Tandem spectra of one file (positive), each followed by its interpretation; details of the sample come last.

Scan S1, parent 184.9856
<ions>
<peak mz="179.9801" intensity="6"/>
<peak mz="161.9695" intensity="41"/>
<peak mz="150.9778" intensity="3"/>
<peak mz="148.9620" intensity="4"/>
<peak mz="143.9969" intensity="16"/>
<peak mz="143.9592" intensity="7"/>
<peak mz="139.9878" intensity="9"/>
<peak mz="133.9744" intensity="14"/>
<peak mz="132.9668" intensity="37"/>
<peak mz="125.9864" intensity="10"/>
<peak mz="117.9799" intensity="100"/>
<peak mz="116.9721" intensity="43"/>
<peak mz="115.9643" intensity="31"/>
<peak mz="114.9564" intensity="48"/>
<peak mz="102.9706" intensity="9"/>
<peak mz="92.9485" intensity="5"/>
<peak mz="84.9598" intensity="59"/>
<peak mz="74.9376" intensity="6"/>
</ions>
Likely inorganic or metal-containing ion. Confidence 0.80. RT = 0.8 min

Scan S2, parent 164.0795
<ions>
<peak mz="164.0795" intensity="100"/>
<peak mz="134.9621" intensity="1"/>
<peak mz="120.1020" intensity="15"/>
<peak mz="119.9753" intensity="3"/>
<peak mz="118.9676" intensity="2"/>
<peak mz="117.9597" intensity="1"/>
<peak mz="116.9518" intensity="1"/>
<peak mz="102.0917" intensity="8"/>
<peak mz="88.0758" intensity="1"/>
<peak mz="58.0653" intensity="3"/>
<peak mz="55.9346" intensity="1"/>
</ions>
Fragments with one fitting formula: 88.0758 C4H10NO+, 58.0653 C3H8N+. RT = 0.8 min

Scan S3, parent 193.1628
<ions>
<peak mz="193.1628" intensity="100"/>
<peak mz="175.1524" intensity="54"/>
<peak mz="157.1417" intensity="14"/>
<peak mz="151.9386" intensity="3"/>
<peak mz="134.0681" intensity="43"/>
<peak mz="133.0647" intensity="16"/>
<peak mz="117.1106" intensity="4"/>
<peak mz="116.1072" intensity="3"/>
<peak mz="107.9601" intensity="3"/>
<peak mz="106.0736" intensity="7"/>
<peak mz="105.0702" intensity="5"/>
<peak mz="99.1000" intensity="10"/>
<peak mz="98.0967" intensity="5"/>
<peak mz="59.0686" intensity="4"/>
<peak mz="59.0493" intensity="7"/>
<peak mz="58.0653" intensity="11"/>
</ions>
Composition C9H22NO3+; not identified further. The selected precursor is its M+1 isotope peak. RT = 1.4 min

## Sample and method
Source given for the study: Cyanobacteria
MS platform: Q Exactive
Preparation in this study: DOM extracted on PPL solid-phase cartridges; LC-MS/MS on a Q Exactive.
Study design: Non-targeted LC-MS/MS of dissolved organic matter (DOM) extracted with PPL solid phase from cyanobacteria samples.
Extract: PPL solid phase extraction
Material: dissolved organic matter PPL extract
Title: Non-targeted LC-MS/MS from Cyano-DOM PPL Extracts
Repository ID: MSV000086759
